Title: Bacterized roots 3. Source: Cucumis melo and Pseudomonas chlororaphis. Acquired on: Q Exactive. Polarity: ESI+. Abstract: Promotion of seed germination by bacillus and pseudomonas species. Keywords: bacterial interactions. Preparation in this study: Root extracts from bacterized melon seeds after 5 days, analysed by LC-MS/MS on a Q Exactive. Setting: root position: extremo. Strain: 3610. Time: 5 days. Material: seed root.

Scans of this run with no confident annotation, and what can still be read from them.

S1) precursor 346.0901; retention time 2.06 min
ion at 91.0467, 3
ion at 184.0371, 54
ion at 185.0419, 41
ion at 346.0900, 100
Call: Best ion formula, uncertain: C15H17NNaO7+.
Assigned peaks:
- 346.0900: C15H17NNaO7+ (precursor)
- 185.0419: C6H10NaO5+
- 184.0371: C9H7NNaO2+

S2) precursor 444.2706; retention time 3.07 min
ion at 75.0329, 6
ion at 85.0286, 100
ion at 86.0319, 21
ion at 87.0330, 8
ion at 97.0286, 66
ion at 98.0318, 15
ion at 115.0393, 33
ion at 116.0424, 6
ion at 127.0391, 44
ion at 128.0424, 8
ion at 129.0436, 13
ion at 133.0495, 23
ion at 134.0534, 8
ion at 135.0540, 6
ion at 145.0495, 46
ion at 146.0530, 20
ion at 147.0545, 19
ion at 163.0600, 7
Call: Small ions: 127.0391 C6H7O3+, 115.0393 C5H7O3+, 97.0286 C5H5O2+, 85.0286 C4H5O2+.

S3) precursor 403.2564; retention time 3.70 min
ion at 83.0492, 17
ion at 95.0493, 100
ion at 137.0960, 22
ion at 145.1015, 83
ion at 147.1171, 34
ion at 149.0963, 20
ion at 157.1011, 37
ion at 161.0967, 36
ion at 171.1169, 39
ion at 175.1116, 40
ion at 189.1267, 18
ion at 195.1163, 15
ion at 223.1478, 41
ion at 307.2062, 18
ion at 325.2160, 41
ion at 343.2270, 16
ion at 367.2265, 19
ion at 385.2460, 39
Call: Tentative formulas, best first: C18H35N4O6+, score 0.57. Top candidate: [M+H]+ of C18H34N4O6. Assuming C18H35N4O6+: peaks explained: 385.2460 C18H33N4O5+, 195.1163 C15H15+, 189.1267 C13H17O+, 175.1116 C12H15O+, 171.1169 C13H15+, 161.0967 C11H13O+, 157.1011 C12H13+, 149.0963 C10H13O+, 147.1171 C11H15+, 145.1015 C11H13+, 137.0960 C9H13O+, 95.0493 C6H7O+, 83.0492 C5H7O+. Losses from the precursor: H2O to 385.2460.

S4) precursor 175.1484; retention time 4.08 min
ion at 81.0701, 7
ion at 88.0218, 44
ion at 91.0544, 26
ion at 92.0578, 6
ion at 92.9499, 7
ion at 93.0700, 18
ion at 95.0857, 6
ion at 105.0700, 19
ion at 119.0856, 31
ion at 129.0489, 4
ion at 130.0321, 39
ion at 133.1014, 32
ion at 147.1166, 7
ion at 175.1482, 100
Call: Ion formula C13H19+; adduct and structure open. This ion alone may not settle the call.
Assigned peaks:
- 175.1482: C13H19+ (precursor)
- 147.1166: C11H15+ loss of C2H4
- 133.1014: C10H13+ loss of C3H6
- 119.0856: C9H11+ loss of C4H8
- 105.0700: C8H9+ loss of C5H10
- 95.0857: C7H11+ loss of C6H8
- 93.0700: C7H9+ loss of C6H10
- 91.0544: C7H7+ loss of C6H12
- 81.0701: C6H9+ loss of C7H10

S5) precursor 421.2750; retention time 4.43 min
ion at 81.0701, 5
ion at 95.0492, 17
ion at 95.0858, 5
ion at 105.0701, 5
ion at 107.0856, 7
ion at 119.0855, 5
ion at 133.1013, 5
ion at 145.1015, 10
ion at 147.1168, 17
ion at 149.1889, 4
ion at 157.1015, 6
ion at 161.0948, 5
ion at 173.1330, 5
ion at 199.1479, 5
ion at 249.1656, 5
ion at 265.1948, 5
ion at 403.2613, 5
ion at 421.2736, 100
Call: Best ion formula, uncertain: C28H37O3+.
Assigned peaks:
- 421.2736: C28H37O3+ (precursor)
- 265.1948: C20H25+
- 199.1479: C15H19+
- 173.1330: C13H17+
- 157.1015: C12H13+
- 147.1168: C11H15+
- 145.1015: C11H13+
- 133.1013: C10H13+
- 119.0855: C9H11+
- 107.0856: C8H11+
- 105.0701: C8H9+
- 95.0858: C7H11+
- 95.0492: C6H7O+
- 81.0701: C6H9+

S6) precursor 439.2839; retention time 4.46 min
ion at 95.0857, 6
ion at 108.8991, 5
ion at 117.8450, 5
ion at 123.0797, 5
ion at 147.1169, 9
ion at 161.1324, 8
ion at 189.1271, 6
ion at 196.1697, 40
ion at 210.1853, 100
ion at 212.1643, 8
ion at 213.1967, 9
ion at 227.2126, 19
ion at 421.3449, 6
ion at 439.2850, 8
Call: Ion formula C28H39O4+; adduct and structure open. A better scan would help confirm this. Much of the strong signal is not assigned to this ion.

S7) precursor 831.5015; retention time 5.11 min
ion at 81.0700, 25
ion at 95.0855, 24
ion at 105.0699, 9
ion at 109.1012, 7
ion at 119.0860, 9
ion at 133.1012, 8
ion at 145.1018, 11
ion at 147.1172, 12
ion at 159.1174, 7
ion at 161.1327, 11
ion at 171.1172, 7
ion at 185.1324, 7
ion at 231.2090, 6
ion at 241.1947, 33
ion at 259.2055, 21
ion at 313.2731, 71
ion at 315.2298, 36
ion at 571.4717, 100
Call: Small ions: 171.1172 C13H15+, 161.1327 C12H17+, 159.1174 C12H15+, 147.1172 C11H15+, 145.1018 C11H13+, 133.1012 C10H13+, 119.0860 C9H11+, 109.1012 C8H13+, 105.0699 C8H9+, 95.0855 C7H11+, 81.0700 C6H9+.

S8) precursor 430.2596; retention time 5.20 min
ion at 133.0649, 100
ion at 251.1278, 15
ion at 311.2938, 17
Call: Tentative formulas, best first: C25H36NO5+, score 0.50.

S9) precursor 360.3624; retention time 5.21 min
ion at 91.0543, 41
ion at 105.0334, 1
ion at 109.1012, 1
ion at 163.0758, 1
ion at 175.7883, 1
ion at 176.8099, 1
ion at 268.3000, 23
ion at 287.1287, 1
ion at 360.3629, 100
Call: Tentatively Cetalkonium, CCCCCCCCCCCCCCCC[N+](C)(C)Cc1ccccc1 or a related isomer (C25H46N, [M]+). Likely class: Benzene and substituted derivatives.
Assigned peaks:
- 360.3629: C25H46N+ (precursor)
- 268.3000: C18H38N+ loss of C7H8
- 91.0543: C7H7+
Ranked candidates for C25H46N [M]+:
- Cetalkonium, CCCCCCCCCCCCCCCC[N+](C)(C)Cc1ccccc1, p=66%
- none of these, p=34%

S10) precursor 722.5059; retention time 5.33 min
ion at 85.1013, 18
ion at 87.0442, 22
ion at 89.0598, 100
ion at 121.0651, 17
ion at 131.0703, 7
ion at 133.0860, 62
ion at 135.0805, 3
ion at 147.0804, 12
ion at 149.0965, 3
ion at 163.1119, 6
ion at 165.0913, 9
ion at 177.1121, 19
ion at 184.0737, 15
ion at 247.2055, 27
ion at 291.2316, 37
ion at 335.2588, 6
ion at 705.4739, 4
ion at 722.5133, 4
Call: Tentatively CCCCCCCCCc1ccc(OCCOCCOCCOCCOCCOCCOCCOCCOCCOCCOCCO)cc1 or a related isomer (C37H68O12, [M+NH4]+).
Assigned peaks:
- 722.5133: C37H72NO12+ (precursor)
- 335.2588: C21H35O3+
- 291.2316: C19H31O2+
- 247.2055: C17H27O+
- 184.0737: C9H12O4+•
- 177.1121: C8H17O4+
- 165.0913: C10H13O2+
- 163.1119: C11H15O+
- 147.0804: C10H11O+
- 133.0860: C6H13O3+
- 131.0703: C6H11O3+
- 121.0651: C8H9O+
- 89.0598: C4H9O2+
- 87.0442: C4H7O2+
- 85.1013: C6H13+
Ranked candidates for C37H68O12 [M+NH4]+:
- CCCCCCCCCc1ccc(OCCOCCOCCOCCOCCOCCOCCOCCOCCOCCOCCO)cc1, p=37%
- CCCCCCC(C)(C)c1ccc(OCCOCCOCCOCCOCCOCCOCCOCCOCCOCCOCCO)cc1, p=11%
- CCC(C)CCC(CC)c1ccc(OCCOCCOCCOCCOCCOCCOCCOCCOCCOCCOCCO)cc1, p=6%
- none of these, p=46%

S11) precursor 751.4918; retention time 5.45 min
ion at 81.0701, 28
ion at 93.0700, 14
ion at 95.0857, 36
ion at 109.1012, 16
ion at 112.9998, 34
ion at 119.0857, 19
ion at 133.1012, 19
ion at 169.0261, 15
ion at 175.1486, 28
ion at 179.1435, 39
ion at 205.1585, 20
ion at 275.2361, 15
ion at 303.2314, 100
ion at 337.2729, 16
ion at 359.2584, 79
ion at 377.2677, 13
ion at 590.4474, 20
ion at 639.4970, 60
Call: Tentative formulas, best first: C42H72O9P+, score 0.44. Small ions: 133.1012 C10H13+, 119.0857 C9H11+, 109.1012 C8H13+, 95.0857 C7H11+, 93.0700 C7H9+, 81.0701 C6H9+.

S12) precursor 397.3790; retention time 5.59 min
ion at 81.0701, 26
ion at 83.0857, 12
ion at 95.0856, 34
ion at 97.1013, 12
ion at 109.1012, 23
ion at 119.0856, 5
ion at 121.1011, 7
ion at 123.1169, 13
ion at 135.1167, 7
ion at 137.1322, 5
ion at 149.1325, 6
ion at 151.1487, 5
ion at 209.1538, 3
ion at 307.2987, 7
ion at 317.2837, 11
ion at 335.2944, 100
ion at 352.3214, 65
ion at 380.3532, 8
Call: Tentative formulas, best first: C24H49N2O2+, score 0.83. Top candidate: [M+H]+ of C24H48N2O2. Assuming C24H49N2O2+: fragment formulas: 380.3532 C24H46NO2+, 352.3214 C22H42NO2+, 307.2987 C21H39O+, 151.1487 C11H19+, 149.1325 C11H17+, 137.1322 C10H17+, 135.1167 C10H15+, 123.1169 C9H15+, 121.1011 C9H13+, 119.0856 C9H11+, 109.1012 C8H13+, 97.1013 C7H13+, 95.0856 C7H11+, 83.0857 C6H11+, 81.0701 C6H9+. Losses from the precursor: C2H7N to 352.3214.

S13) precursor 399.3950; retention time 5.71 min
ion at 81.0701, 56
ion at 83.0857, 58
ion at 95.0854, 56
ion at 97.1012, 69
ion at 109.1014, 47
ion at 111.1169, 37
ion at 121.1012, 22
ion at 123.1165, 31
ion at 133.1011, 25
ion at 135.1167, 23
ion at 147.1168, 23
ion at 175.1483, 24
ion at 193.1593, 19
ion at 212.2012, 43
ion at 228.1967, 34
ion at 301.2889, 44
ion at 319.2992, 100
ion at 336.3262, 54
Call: Tentative formulas, best first: C24H51N2O2+, score 0.49. Small ions: 147.1168 C11H15+, 135.1167 C10H15+, 133.1011 C10H13+, 123.1165 C9H15+, 121.1012 C9H13+, 111.1169 C8H15+, 109.1014 C8H13+, 97.1012 C7H13+, 95.0854 C7H11+, 83.0857 C6H11+, 81.0701 C6H9+.

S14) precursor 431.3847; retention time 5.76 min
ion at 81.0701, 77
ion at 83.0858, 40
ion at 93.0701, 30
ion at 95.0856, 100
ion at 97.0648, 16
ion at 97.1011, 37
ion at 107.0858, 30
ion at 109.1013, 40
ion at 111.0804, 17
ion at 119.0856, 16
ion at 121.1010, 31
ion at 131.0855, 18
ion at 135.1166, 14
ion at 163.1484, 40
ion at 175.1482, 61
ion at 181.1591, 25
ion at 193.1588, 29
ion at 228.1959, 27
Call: Tentative formulas, best first: C24H51N2O4+, score 0.70. Assuming C24H51N2O4+: fragment formulas: 228.1959 C13H26NO2+, 193.1588 C13H21O+, 181.1591 C12H21O+, 175.1482 C13H19+, 163.1484 C12H19+, 135.1166 C10H15+, 131.0855 C10H11+, 121.1010 C9H13+, 119.0856 C9H11+, 111.0804 C7H11O+, 109.1013 C8H13+, 107.0858 C8H11+, 97.1011 C7H13+, 97.0648 C6H9O+, 95.0856 C7H11+, 93.0701 C7H9+, 83.0858 C6H11+, 81.0701 C6H9+.

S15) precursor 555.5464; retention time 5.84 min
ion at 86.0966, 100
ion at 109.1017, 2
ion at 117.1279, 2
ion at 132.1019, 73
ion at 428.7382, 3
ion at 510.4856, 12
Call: Tentative formulas, best first: C34H71N2O3+, score 0.83. Top candidate: [M+H]+ of C34H70N2O3. Assuming C34H71N2O3+: fragments: 132.1019 C6H14NO2+, 86.0966 C5H12N+.

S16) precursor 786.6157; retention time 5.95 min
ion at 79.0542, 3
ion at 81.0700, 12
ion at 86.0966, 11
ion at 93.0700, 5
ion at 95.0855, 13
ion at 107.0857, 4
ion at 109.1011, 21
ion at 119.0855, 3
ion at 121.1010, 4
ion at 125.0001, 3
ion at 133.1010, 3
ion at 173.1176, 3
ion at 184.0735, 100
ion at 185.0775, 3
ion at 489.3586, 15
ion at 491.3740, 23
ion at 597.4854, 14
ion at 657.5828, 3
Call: Small ions: 109.1011 C8H13+, 95.0855 C7H11+, 93.0700 C7H9+, 86.0966 C5H12N+, 81.0700 C6H9+.

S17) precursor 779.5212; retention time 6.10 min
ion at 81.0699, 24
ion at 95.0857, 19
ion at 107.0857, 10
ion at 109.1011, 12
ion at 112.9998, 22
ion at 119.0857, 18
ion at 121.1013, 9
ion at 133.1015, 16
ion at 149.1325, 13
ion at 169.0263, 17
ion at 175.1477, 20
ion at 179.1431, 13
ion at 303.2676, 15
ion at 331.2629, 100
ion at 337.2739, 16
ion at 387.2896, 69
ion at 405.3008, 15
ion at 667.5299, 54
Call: Small ions: 149.1325 C11H17+, 133.1015 C10H13+, 121.1013 C9H13+, 119.0857 C9H11+, 109.1011 C8H13+, 107.0857 C8H11+, 95.0857 C7H11+, 81.0699 C6H9+.

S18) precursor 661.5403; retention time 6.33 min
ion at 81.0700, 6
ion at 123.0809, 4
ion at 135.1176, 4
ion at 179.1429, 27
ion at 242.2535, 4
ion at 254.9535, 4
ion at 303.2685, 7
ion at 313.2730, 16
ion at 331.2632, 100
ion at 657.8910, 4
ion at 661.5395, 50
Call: Tentative formulas, best first: C41H73O6+, score 0.87. Top candidate: [M+H]+ of C41H72O6. Assuming C41H73O6+: fragment formulas: 331.2632 C22H35O2+, 313.2730 C19H37O3+, 303.2685 C21H35O+, 179.1429 C12H19O+, 81.0700 C6H9+.

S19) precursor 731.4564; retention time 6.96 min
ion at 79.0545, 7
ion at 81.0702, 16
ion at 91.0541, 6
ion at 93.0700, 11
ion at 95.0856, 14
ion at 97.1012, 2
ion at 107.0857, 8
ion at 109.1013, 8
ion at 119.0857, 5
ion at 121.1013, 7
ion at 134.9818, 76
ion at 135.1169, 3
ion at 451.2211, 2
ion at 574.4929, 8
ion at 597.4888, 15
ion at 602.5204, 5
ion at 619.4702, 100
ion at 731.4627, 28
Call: Small ions: 121.1013 C9H13+, 109.1013 C8H13+, 107.0857 C8H11+, 95.0856 C7H11+, 93.0700 C7H9+, 91.0541 C7H7+, 81.0702 C6H9+, 79.0545 C6H7+.

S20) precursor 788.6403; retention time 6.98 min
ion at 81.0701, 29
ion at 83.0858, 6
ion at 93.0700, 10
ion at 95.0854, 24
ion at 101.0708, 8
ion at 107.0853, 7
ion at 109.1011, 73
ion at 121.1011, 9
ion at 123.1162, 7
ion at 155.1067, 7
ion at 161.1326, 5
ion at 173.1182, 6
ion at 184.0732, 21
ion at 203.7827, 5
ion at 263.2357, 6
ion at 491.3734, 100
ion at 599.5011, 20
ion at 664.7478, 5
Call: C48H86NO7+; most likely C48H82O7 as [M+NH4]+. No structure assigned. Likely class: Glycerolipids.
Assigned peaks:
- 491.3734: C30H51O5+
- 184.0732: C9H12O4+•
- 173.1182: C9H17O3+
- 161.1326: C12H17+
- 155.1067: C9H15O2+
- 123.1162: C9H15+
- 121.1011: C9H13+
- 109.1011: C8H13+
- 107.0853: C8H11+
- 95.0854: C7H11+
- 93.0700: C7H9+
- 83.0858: C6H11+
- 81.0701: C6H9+

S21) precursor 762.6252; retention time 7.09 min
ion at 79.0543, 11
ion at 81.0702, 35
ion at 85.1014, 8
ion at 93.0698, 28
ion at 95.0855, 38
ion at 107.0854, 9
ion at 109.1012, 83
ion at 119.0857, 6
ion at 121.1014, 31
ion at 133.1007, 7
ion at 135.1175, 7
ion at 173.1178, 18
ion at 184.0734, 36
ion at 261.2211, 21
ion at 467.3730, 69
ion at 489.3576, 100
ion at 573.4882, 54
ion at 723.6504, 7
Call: Small ions: 173.1178 C9H17O3+, 135.1175 C10H15+, 133.1007 C10H13+, 121.1014 C9H13+, 119.0857 C9H11+, 109.1012 C8H13+, 107.0854 C8H11+, 95.0855 C7H11+, 93.0698 C7H9+, 85.1014 C6H13+, 81.0702 C6H9+, 79.0543 C6H7+.

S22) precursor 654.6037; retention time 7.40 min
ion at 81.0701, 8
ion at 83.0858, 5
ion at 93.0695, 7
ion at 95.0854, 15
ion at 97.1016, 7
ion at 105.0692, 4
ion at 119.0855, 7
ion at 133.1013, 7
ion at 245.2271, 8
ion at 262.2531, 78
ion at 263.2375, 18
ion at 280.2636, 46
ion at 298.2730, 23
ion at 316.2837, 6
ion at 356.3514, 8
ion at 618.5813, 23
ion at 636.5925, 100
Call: A weak lead: Cer 40:1;O4, C40H79NO5, [M+H]+.
Assigned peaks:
- 636.5925: C40H78NO4+ loss of H2O
- 618.5813: C40H76NO3+ loss of 2 H2O
- 356.3514: C22H46NO2+
- 316.2837: C18H38NO3+
- 280.2636: C18H34NO+
- 263.2375: C18H31O+
- 262.2531: C18H32N+
- 245.2271: C18H29+
- 133.1013: C10H13+
- 119.0855: C9H11+
- 105.0692: C8H9+
- 97.1016: C7H13+
- 95.0854: C7H11+
- 93.0695: C7H9+
- 83.0858: C6H11+
- 81.0701: C6H9+

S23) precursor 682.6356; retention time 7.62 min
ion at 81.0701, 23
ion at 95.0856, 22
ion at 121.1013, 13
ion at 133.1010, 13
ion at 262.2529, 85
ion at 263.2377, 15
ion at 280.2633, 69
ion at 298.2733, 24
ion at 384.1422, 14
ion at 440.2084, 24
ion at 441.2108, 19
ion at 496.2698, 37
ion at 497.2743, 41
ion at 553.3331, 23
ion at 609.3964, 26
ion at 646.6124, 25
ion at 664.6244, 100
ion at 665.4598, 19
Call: C42H84NO5+; most likely C42H83NO5 as [M+H]+. No structure assigned.
Assigned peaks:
- 664.6244: C42H82NO4+ loss of H2O
- 646.6124: C42H80NO3+ loss of 2 H2O
- 298.2733: C18H36NO2+
- 280.2633: C18H34NO+
- 263.2377: C18H31O+
- 262.2529: C18H32N+
- 133.1010: C10H13+
- 121.1013: C9H13+
- 95.0856: C7H11+
- 81.0701: C6H9+

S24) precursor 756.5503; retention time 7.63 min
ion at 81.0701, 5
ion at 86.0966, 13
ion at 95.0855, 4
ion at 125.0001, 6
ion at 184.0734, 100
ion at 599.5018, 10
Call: C42H79NO8P+; most likely C42H78NO8P as [M+H]+. No structure assigned. Likely class: Glycerophospholipids.
Assigned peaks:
- 599.5018: C39H67O4+
- 184.0734: C5H15NO4P+
- 125.0001: C2H6O4P+
- 95.0855: C7H11+
- 86.0966: C5H12N+
- 81.0701: C6H9+
